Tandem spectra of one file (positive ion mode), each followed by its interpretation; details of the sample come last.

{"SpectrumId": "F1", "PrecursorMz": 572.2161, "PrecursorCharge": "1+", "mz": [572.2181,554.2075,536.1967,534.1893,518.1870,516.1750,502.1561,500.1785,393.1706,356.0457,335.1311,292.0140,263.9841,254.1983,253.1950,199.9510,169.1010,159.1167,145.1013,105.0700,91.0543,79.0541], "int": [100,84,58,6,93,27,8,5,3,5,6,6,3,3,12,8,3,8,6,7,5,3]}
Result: Mass differences fit 2 H2O to 536.1967. By mass alone: 159.1167 C12H15+, 145.1013 C11H13+, 105.0700 C8H9+, 91.0543 C7H7+. RT = 372 s

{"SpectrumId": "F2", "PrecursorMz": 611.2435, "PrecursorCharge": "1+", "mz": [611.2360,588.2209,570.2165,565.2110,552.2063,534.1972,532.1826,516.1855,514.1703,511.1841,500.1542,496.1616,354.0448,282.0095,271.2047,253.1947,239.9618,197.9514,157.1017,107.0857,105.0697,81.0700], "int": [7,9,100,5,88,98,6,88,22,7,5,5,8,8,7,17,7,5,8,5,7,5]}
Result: By mass alone: 105.0697 C8H9+, 81.0700 C6H9+. Formula candidates: C28H39N2O13+ (93% of fragment height). RT = 373 s

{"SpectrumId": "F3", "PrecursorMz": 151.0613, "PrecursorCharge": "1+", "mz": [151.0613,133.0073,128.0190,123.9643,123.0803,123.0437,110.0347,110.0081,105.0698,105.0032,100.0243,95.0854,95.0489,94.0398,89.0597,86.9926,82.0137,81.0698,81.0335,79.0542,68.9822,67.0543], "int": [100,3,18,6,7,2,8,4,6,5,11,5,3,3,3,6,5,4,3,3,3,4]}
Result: Ion formula C6H7N4O+; adduct and structure open. RT = 450 s

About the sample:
Species: Mus musculus
MS platform: Q Exactive
Study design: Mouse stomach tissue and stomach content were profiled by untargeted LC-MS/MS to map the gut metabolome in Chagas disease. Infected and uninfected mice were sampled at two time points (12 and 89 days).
Material: stomach tissue
Method: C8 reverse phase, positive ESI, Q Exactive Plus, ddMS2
Project: Mice GIMap Stomach Positive
Accession: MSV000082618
